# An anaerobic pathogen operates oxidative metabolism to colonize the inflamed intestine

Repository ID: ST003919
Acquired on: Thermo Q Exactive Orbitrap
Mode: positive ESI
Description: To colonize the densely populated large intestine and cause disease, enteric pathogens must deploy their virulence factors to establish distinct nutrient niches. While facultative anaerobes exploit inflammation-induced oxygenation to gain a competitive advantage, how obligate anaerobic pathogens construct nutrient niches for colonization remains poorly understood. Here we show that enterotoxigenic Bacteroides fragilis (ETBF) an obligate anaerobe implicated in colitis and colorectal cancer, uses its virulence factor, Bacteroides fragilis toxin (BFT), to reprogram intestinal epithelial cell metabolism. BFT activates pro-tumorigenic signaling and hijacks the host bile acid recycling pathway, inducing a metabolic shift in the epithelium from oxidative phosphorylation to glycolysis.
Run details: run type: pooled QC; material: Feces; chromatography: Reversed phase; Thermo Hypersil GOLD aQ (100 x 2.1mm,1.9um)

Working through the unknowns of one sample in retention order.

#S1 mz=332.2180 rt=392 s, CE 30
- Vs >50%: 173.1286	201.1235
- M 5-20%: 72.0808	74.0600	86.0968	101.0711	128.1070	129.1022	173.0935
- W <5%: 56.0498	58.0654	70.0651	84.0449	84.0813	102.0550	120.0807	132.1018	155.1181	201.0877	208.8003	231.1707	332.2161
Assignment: C15H30N3O5+; most likely C15H29N3O5 as [M+H]+. No structure assigned.
Structure candidates for C15H29N3O5 [M+H]+, most likely first: Thr-Val-Leu, CC(C)CC(NC(=O)C(NC(=O)C(N)C(C)O)C(C)C)C(=O)O, p=0.20; Thr-Val-Ile, CCC(C)C(NC(=O)C(NC(=O)C(N)C(C)O)C(C)C)C(=O)O, p=0.14; other, p=0.66
Annotated peaks: m/z 332.2161 C15H30N3O5+ (precursor); m/z 201.1235 C9H17N2O3+ (C6H13NO2 lost); m/z 201.0877 C8H13N2O4+ (C7H17NO lost); m/z 173.1286 C8H17N2O2+ (C7H13NO3 lost); m/z 129.1022 C6H13N2O+; m/z 128.1070 C7H14NO+; m/z 101.0711 C4H9N2O+; m/z 86.0968 C5H12N+; m/z 74.0600 C3H8NO+; m/z 72.0808 C4H10N+

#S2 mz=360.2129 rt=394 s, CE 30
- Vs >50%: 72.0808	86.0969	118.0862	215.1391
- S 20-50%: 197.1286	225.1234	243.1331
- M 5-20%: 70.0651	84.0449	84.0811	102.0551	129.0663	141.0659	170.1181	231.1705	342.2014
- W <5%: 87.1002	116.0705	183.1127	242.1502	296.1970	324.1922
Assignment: Tentatively Glu-Ile-Val, CCC(C)C(NC(=O)C(N)CCC(=O)O)C(=O)NC(C(=O)O)C(C)C or a related isomer (C16H29N3O6, [M+H]+).
Structure candidates for C16H29N3O6 [M+H]+, most likely first: Glu-Ile-Val, CCC(C)C(NC(=O)C(N)CCC(=O)O)C(=O)NC(C(=O)O)C(C)C, p=0.20; Glu-Leu-Val, CC(C)CC(NC(=O)C(N)CCC(=O)O)C(=O)NC(C(=O)O)C(C)C, p=0.09; other, p=0.71
Annotated peaks: m/z 342.2014 C16H28N3O5+ (H2O lost); m/z 243.1331 C11H19N2O4+ (C5H11NO2 lost); m/z 231.1705 C11H23N2O3+ (C5H7NO3 lost); m/z 225.1234 C11H17N2O3+ (C5H13NO3 lost); m/z 215.1391 C10H19N2O3+ (C6H11NO3 lost); m/z 197.1286 C10H17N2O2+ (C6H13NO4 lost); m/z 183.1127 C9H15N2O2+ (C7H15NO4 lost); m/z 170.1181 C9H16NO2+ (C7H14N2O4 lost); m/z 141.0659 C6H9N2O2+; m/z 129.0663 C5H9N2O2+; m/z 118.0862 C5H12NO2+; m/z 102.0551 C4H8NO2+; m/z 86.0969 C5H12N+; m/z 84.0811 C5H10N+; m/z 84.0449 C4H6NO+; m/z 72.0808 C4H10N+; m/z 70.0651 C4H8N+

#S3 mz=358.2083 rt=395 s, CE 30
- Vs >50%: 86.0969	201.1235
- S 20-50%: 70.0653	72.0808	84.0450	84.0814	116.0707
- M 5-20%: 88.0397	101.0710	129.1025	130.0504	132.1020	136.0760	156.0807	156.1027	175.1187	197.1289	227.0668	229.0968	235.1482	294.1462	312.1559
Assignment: Ion formula probably C15H28N5O5+. The call may need more than this one scan.
Annotated peaks: m/z 312.1559 C14H22N3O5+ (CH6N2 lost); m/z 229.0968 C13H13N2O2+ (C2H15N3O3 lost); m/z 227.0668 C9H11N2O5+ (C6H17N3 lost); m/z 201.1235 C9H17N2O3+ (C6H11N3O2 lost); m/z 197.1289 C10H17N2O2+ (C5H11N3O3 lost); m/z 175.1187 C6H15N4O2+ (C9H13NO3 lost); m/z 156.1027 C8H14NO2+; m/z 156.0807 C11H10N+; m/z 136.0760 C8H10NO+; m/z 132.1020 C6H14NO2+; m/z 130.0504 C5H8NO3+; m/z 129.1025 C6H13N2O+; m/z 116.0707 C5H10NO2+; m/z 101.0710 C4H9N2O+; m/z 88.0397 C3H6NO2+; m/z 86.0969 C5H12N+; m/z 84.0814 C5H10N+; m/z 84.0450 C4H6NO+; m/z 72.0808 C4H10N+; m/z 70.0653 C4H8N+

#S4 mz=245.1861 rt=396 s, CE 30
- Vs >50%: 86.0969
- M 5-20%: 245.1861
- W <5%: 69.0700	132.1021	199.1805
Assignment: Tentatively H-Leu-Ile-OH, CCC(C)C(NC(=O)C(N)CC(C)C)C(=O)O or a related isomer (C12H24N2O3, [M+H]+). Class: Carboxylic acids and derivatives.
Structure candidates for C12H24N2O3 [M+H]+, most likely first: Isoleucylisoleucine, CCC(C)C(N)C(=O)NC(C(=O)O)C(C)CC, p=0.06; Leucylleucine, CC(C)CC(N)C(=O)NC(CC(C)C)C(=O)O, p=0.05; H-Leu-Ile-OH, CCC(C)C(NC(=O)C(N)CC(C)C)C(=O)O, p=0.05; H-Ile-Leu-OH, CCC(C)C(N)C(=O)NC(CC(C)C)C(=O)O, p=0.04; other, p=0.80
Annotated peaks: m/z 245.1861 C12H25N2O3+ (precursor); m/z 86.0969 C5H12N+ (C7H13NO3 lost); m/z 69.0700 C5H9+ (C7H16N2O3 lost)

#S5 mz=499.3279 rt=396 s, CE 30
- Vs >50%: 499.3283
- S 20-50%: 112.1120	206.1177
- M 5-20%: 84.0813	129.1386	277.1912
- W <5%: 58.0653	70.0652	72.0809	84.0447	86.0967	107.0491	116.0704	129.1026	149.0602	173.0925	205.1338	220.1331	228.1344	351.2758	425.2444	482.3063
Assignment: Tentatively O=C(CCc1ccccc1O)NCCCNCCCCNCCCNC(=O)CCc1ccccc1O or a related isomer (C28H42N4O4, [M+H]+). Class: Phenols.
Structure candidates for C28H42N4O4 [M+H]+, most likely first: O=C(CCc1ccccc1O)NCCCNCCCCNCCCNC(=O)CCc1ccccc1O, p=0.17; NCCCNCCCCN(CCCNC(=O)CCc1ccc(O)cc1)C(=O)CCc1ccc(O)cc1 (in silico), p=0.07; O=C(CCc1ccc(O)cc1)NCCCNCCCCNCCCNC(=O)CCc1ccc(O)cc1, p=0.04; other, p=0.72
Annotated peaks: m/z 499.3283 C28H43N4O4+ (precursor); m/z 425.2444 C25H33N2O4+ (C3H10N2 lost); m/z 351.2758 C19H35N4O2+ (C9H8O2 lost); m/z 277.1912 C16H25N2O2+; m/z 228.1344 C10H18N3O3+; m/z 220.1331 C13H18NO2+; m/z 206.1177 C12H16NO2+; m/z 205.1338 C12H17N2O+; m/z 129.1386 C7H17N2+; m/z 112.1120 C7H14N+; m/z 107.0491 C7H7O+; m/z 86.0967 C5H12N+; m/z 84.0813 C5H10N+; m/z 72.0809 C4H10N+; m/z 70.0652 C4H8N+; m/z 58.0653 C3H8N+

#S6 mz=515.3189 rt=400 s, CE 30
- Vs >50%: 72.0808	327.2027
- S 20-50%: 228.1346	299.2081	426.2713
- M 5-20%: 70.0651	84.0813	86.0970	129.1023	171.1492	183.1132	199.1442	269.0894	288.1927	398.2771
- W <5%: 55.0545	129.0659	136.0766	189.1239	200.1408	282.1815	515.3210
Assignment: C23H43N6O7+; most likely C23H42N6O7 as [M+H]+. No structure assigned. Class: Carboxylic acids and derivatives.
Structure candidates for C23H42N6O7 [M+H]+, most likely first: CC(NC(=O)C(NC(=O)C(C)NC(=O)CNC(=O)C(NC(=O)C(N)C(C)C)C(C)C)C(C)C)C(=O)O (in silico), p=0.13; other, p=0.87
Annotated peaks: m/z 515.3210 C23H43N6O7+ (precursor); m/z 426.2713 C20H36N5O5+ (C3H7NO2 lost); m/z 398.2771 C19H36N5O4+ (C4H7NO3 lost); m/z 327.2027 C15H27N4O4+ (C8H16N2O3 lost); m/z 299.2081 C14H27N4O3+; m/z 288.1927 C13H26N3O4+; m/z 228.1346 C10H18N3O3+; m/z 199.1442 C10H19N2O2+; m/z 189.1239 C8H17N2O3+; m/z 183.1132 C9H15N2O2+; m/z 171.1492 C9H19N2O+; m/z 129.1023 C6H13N2O+; m/z 86.0970 C5H12N+; m/z 84.0813 C5H10N+; m/z 72.0808 C4H10N+; m/z 70.0651 C4H8N+; m/z 55.0545 C4H7+

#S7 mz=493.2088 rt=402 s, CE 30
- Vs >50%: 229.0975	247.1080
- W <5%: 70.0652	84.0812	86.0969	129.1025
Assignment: Ion formula probably C26H29N4O6+. A better scan would help confirm this.
Annotated peaks: m/z 247.1080 C13H15N2O3+; m/z 229.0975 C13H13N2O2+

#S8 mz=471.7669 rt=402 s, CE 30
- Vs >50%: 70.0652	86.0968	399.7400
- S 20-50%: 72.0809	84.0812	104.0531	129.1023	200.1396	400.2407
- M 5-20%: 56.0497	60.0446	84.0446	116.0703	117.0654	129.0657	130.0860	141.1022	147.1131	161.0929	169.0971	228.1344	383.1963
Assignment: Low-mass fragments fit 169.0971 C8H13N2O2+, 147.1131 C6H15N2O2+, 141.1022 C7H13N2O+, 130.0860 C6H12NO2+, 129.1023 C6H13N2O+, 129.0657 C5H9N2O2+, 117.0654 C4H9N2O2+, 116.0703 C5H10NO2+, 86.0968 C5H12N+, 84.0812 C5H10N+, 84.0446 C4H6NO+, 72.0809 C4H10N+, 70.0652 C4H8N+, 60.0446 C2H6NO+, 56.0497 C3H6N+. Commonly read as 86.0968 (leucine or isoleucine immonium), 84.0812 (lysine or pipecolate immonium), 70.0652 (proline immonium), though other structures fit. The spectrum may be mixed.

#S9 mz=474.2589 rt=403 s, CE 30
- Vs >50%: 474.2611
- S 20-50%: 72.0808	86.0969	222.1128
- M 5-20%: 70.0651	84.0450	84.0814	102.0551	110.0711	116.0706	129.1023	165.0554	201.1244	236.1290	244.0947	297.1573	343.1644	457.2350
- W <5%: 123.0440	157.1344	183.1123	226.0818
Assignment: Likely Di-dihydrocaffeoyl spermidine, O=C(CCc1ccc(O)c(O)c1)NCCCCNCCCNC(=O)CCc1ccc(O)c(O)c1 or a close isomer (C25H35N3O6, [M+H]+).
Structure candidates for C25H35N3O6 [M+H]+, most likely first: Di-dihydrocaffeoyl spermidine, O=C(CCc1ccc(O)c(O)c1)NCCCCNCCCNC(=O)CCc1ccc(O)c(O)c1, p=0.49; NCCCNCCCCN(C(=O)CCc1ccc(O)c(O)c1)C(=O)CCc1ccc(O)c(O)c1, p=0.05; NCCCCN(CCCNC(=O)CCc1ccc(O)c(O)c1)C(=O)CCc1ccc(O)c(O)c1, p=0.04; NCCCN(CCCCNC(=O)CCc1ccc(O)c(O)c1)C(=O)CCc1ccc(O)c(O)c1, p=0.03; other, p=0.39
Annotated peaks: m/z 474.2611 C25H36N3O6+ (precursor); m/z 457.2350 C25H33N2O6+ (NH3 lost); m/z 343.1644 C19H23N2O4+ (C6H13NO2 lost); m/z 297.1573 C15H23NO5+•; m/z 244.0947 C11H16O6+•; m/z 236.1290 C13H18NO3+; m/z 226.0818 C9H12N3O4+; m/z 222.1128 C12H16NO3+; m/z 201.1244 C9H17N2O3+; m/z 183.1123 C9H15N2O2+; m/z 165.0554 C9H9O3+; m/z 157.1344 C8H17N2O+; m/z 129.1023 C6H13N2O+; m/z 123.0440 C7H7O2+; m/z 116.0706 C5H10NO2+; m/z 110.0711 C5H8N3+; m/z 102.0551 C4H8NO2+; m/z 86.0969 C5H12N+; m/z 84.0814 C5H10N+; m/z 84.0450 C4H6NO+; m/z 72.0808 C4H10N+; m/z 70.0651 C4H8N+

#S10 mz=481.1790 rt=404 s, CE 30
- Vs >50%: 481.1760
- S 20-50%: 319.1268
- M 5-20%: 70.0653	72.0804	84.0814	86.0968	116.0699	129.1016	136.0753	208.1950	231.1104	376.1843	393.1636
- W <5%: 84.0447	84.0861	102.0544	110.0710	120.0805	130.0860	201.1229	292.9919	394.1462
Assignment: Losses from the precursor: C6H10O5 to 319.1268. Low-mass fragments fit 136.0753 C8H10NO+, 130.0860 C6H12NO2+, 120.0805 C8H10N+, 110.0710 C5H8N3+, 86.0968 C5H12N+, 84.0814 C5H10N+, 84.0447 C4H6NO+, 72.0804 C4H10N+, 70.0653 C4H8N+. Commonly read as 136.0753 (tyrosine immonium), 86.0968 (leucine or isoleucine immonium), 84.0814 (lysine or pipecolate immonium), though other structures fit.

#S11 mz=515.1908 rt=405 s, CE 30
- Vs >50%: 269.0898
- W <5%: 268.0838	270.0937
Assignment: Ion formula probably C26H28N4NaO6+. Another ion of the same compound would help confirm this.
Annotated peaks: m/z 269.0898 C13H14N2NaO3+

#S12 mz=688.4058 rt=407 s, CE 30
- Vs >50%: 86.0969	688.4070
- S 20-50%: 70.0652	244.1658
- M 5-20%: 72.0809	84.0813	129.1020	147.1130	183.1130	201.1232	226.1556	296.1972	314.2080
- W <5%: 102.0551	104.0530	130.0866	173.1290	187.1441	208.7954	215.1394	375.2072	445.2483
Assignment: Ion formula probably C31H58N7O8S+.
Structure candidates for C31H57N7O8S [M+H]+, most likely first: CCC(C)C(NC(=O)C(NC(=O)C(N)C(C)C)C(C)O)C(=O)NC(CCSC)C(=O)N1CCCC1C(=O)NC(CCCCN)C(=O)O, p=0.21; other, p=0.79
Annotated peaks: m/z 688.4070 C31H58N7O8S+ (precursor); m/z 296.1972 C15H26N3O3+; m/z 244.1658 C11H22N3O3+; m/z 226.1556 C11H20N3O2+; m/z 215.1394 C10H19N2O3+; m/z 201.1232 C9H17N2O3+; m/z 187.1441 C9H19N2O2+; m/z 183.1130 C9H15N2O2+; m/z 173.1290 C8H17N2O2+; m/z 147.1130 C6H15N2O2+; m/z 130.0866 C6H12NO2+; m/z 129.1020 C6H13N2O+; m/z 104.0530 C4H10NS+; m/z 102.0551 C4H8NO2+; m/z 86.0969 C5H12N+; m/z 84.0813 C5H10N+; m/z 72.0809 C4H10N+; m/z 70.0652 C4H8N+

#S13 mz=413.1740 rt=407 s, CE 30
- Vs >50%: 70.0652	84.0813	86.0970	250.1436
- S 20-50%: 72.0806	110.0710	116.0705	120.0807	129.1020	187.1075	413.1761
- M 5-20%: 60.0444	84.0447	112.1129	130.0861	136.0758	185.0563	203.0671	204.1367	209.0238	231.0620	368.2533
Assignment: Ranked ion formulas (unconfirmed): C19H29N2O6S+ (85% of fragment height). Low-mass fragments fit 136.0758 C8H10NO+, 130.0861 C6H12NO2+, 129.1020 C6H13N2O+, 120.0807 C8H10N+, 116.0705 C5H10NO2+, 110.0710 C5H8N3+, 86.0970 C5H12N+, 84.0813 C5H10N+, 84.0447 C4H6NO+, 72.0806 C4H10N+, 70.0652 C4H8N+, 60.0444 C2H6NO+. Commonly read as 136.0758 (tyrosine immonium), 120.0807 (phenylalanine immonium), 110.0710 (histidine immonium), though other structures fit.

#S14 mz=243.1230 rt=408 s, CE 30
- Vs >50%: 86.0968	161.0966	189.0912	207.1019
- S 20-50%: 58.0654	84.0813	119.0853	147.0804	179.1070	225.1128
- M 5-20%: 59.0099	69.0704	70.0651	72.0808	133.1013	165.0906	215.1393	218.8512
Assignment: Losses from the precursor: H2O to 225.1128, 2 H2O to 207.1019, 3 H2O to 189.0912, CH2O2 + H2O to 179.1070. Low-mass fragments fit 133.1013 C10H13+, 119.0853 C9H11+, 86.0968 C5H12N+, 84.0813 C5H10N+, 72.0808 C4H10N+, 70.0651 C4H8N+, 69.0704 C5H9+, 58.0654 C3H8N+. Commonly read as 86.0968 (leucine or isoleucine immonium), 84.0813 (lysine or pipecolate immonium), though other structures fit.

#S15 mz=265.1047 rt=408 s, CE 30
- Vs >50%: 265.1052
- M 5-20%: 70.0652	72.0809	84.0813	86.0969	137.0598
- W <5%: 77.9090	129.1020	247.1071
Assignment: Low-mass fragments fit 129.1020 C6H13N2O+, 86.0969 C5H12N+, 84.0813 C5H10N+, 72.0809 C4H10N+, 70.0652 C4H8N+. Commonly read as 86.0969 (leucine or isoleucine immonium), 84.0813 (lysine or pipecolate immonium), 70.0652 (proline immonium), though other structures fit.

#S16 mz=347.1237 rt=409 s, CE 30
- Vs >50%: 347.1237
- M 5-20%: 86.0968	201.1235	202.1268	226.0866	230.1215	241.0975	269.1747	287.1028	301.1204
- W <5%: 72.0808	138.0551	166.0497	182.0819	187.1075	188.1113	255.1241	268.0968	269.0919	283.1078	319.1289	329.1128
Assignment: C17H19N2O6+; most likely C17H18N2O6 as [M+H]+. No structure assigned. A better scan would help confirm this.
Annotated peaks: m/z 347.1237 C17H19N2O6+ (precursor); m/z 329.1128 C17H17N2O5+ (H2O lost); m/z 319.1289 C16H19N2O5+ (CO lost); m/z 287.1028 C15H15N2O4+ (C2H4O2 lost); m/z 283.1078 C16H15N2O3+ (CH2O2 + H2O lost); m/z 269.0919 C15H13N2O3+ (C2H6O3 lost); m/z 268.0968 C16H14NO3+ (CH5NO3 lost); m/z 241.0975 C14H13N2O2+ (C3H6O4 lost); m/z 226.0866 C14H12NO2+ (C3H7NO4 lost); m/z 182.0819 C9H12NO3+ (C8H7NO3 lost); m/z 166.0497 C8H8NO3+ (C9H11NO3 lost); m/z 138.0551 C7H8NO2+; m/z 86.0968 C5H12N+; m/z 72.0808 C4H10N+

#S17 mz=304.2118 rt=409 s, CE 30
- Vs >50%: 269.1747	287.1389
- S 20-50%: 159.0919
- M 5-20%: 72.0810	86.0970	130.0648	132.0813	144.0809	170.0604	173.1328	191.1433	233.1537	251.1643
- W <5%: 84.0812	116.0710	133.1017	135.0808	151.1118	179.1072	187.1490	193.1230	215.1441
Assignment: C15H30NO5+; most likely C15H26O5 as [M+NH4]+. No structure assigned.
Annotated peaks: m/z 269.1747 C15H25O4+ (H2O + NH3 lost); m/z 251.1643 C15H23O3+ (2 H2O + NH3 lost); m/z 233.1537 C15H21O2+ (H9NO3 lost); m/z 193.1230 C12H17O2+ (C3H13NO3 lost); m/z 191.1433 C13H19O+ (C2H11NO4 lost); m/z 173.1328 C13H17+ (C2H13NO5 lost)

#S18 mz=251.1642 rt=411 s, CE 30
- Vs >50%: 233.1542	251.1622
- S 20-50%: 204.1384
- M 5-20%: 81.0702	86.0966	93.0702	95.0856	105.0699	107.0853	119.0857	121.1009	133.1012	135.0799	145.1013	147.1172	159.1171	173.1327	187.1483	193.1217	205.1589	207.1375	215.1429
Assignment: Losses from the precursor: H2O to 233.1542, 2 H2O to 215.1429, CH2O2 to 205.1589, CH2O2 + H2O to 187.1483. Low-mass fragments fit 173.1327 C13H17+, 159.1171 C12H15+, 147.1172 C11H15+, 145.1013 C11H13+, 133.1012 C10H13+, 121.1009 C9H13+, 119.0857 C9H11+, 107.0853 C8H11+, 105.0699 C8H9+, 95.0856 C7H11+, 93.0702 C7H9+, 86.0966 C5H12N+, 81.0702 C6H9+. Commonly read as 86.0966 (leucine or isoleucine immonium), though other structures fit.

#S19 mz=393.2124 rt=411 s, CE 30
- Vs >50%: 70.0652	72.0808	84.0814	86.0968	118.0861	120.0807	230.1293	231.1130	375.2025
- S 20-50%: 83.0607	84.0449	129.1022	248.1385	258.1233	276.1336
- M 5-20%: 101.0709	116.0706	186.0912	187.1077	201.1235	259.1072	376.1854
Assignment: Likely Gln-Phe-Val, CC(C)C(NC(=O)C(Cc1ccccc1)NC(=O)C(N)CCC(N)=O)C(=O)O or a close isomer (C19H28N4O5, [M+H]+).
Structure candidates for C19H28N4O5 [M+H]+, most likely first: Gln-Phe-Val, CC(C)C(NC(=O)C(Cc1ccccc1)NC(=O)C(N)CCC(N)=O)C(=O)O, p=0.72; other, p=0.28
Annotated peaks: m/z 375.2025 C19H27N4O4+ (H2O lost); m/z 276.1336 C14H18N3O3+ (C5H11NO2 lost); m/z 259.1072 C14H15N2O3+ (C5H14N2O2 lost); m/z 258.1233 C14H16N3O2+ (C5H13NO3 lost); m/z 231.1130 C13H15N2O2+ (C6H14N2O3 lost); m/z 230.1293 C13H16N3O+ (C6H13NO4 lost); m/z 201.1235 C9H17N2O3+ (C10H12N2O2 lost); m/z 187.1077 C8H15N2O3+; m/z 186.0912 C12H12NO+; m/z 129.1022 C6H13N2O+; m/z 120.0807 C8H10N+; m/z 118.0861 C5H12NO2+; m/z 116.0706 C5H10NO2+; m/z 101.0709 C4H9N2O+; m/z 86.0968 C5H12N+; m/z 84.0814 C5H10N+; m/z 84.0449 C4H6NO+; m/z 83.0607 C4H7N2+; m/z 72.0808 C4H10N+; m/z 70.0652 C4H8N+

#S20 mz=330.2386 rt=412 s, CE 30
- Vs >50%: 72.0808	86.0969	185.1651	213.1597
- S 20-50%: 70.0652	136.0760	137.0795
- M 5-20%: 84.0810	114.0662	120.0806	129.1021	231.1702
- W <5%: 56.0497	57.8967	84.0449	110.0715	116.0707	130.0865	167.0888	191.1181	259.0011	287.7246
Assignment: C16H32N3O4+; most likely C16H31N3O4 as [M+H]+. No structure assigned.
Structure candidates for C16H31N3O4 [M+H]+, most likely first: Leu-Val-Val, CC(C)CC(N)C(=O)NC(C(=O)NC(C(=O)O)C(C)C)C(C)C, p=0.11; Ile-Val-Val, CCC(C)C(N)C(=O)NC(C(=O)NC(C(=O)O)C(C)C)C(C)C, p=0.05; Val-Ile-Val, CCC(C)C(NC(=O)C(N)C(C)C)C(=O)NC(C(=O)O)C(C)C, p=0.05; Val-Leu-Val, CC(C)CC(NC(=O)C(N)C(C)C)C(=O)NC(C(=O)O)C(C)C, p=0.03; other, p=0.76
Annotated peaks: m/z 231.1702 C11H23N2O3+ (C5H9NO lost); m/z 213.1597 C11H21N2O2+ (C5H11NO2 lost); m/z 185.1651 C10H21N2O+ (C6H11NO3 lost); m/z 136.0760 C8H10NO+ (C8H22N2O3 lost); m/z 129.1021 C6H13N2O+; m/z 120.0806 C8H10N+; m/z 114.0662 C4H8N3O+; m/z 110.0715 C5H8N3+; m/z 86.0969 C5H12N+; m/z 84.0810 C5H10N+; m/z 84.0449 C4H6NO+; m/z 72.0808 C4H10N+; m/z 70.0652 C4H8N+; m/z 56.0497 C3H6N+

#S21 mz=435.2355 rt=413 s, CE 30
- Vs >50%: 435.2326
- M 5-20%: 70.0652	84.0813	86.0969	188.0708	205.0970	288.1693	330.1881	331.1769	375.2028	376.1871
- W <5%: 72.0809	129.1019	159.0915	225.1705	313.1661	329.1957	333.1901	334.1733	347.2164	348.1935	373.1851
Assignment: Low-mass fragments fit 159.0915 C10H11N2+, 129.1019 C6H13N2O+, 86.0969 C5H12N+, 84.0813 C5H10N+, 72.0809 C4H10N+, 70.0652 C4H8N+. Commonly read as 159.0915 (tryptophan immonium), 86.0969 (leucine or isoleucine immonium), 84.0813 (lysine or pipecolate immonium), though other structures fit. The spectrum may be mixed.

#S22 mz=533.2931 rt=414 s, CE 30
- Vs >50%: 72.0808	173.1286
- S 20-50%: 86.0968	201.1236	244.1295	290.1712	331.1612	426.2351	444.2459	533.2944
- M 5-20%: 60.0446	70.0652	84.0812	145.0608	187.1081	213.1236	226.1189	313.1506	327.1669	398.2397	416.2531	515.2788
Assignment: Ion formula probably C22H41N6O9+.
Annotated peaks: m/z 533.2944 C22H41N6O9+ (precursor); m/z 444.2459 C19H34N5O7+ (C3H7NO2 lost); m/z 426.2351 C19H32N5O6+ (C3H9NO3 lost); m/z 331.1612 C13H23N4O6+; m/z 327.1669 C14H23N4O5+; m/z 290.1712 C12H24N3O5+; m/z 244.1295 C10H18N3O4+; m/z 226.1189 C10H16N3O3+; m/z 213.1236 C10H17N2O3+; m/z 201.1236 C9H17N2O3+; m/z 187.1081 C8H15N2O3+; m/z 173.1286 C8H17N2O2+; m/z 145.0608 C5H9N2O3+; m/z 86.0968 C5H12N+; m/z 84.0812 C5H10N+; m/z 72.0808 C4H10N+; m/z 70.0652 C4H8N+; m/z 60.0446 C2H6NO+
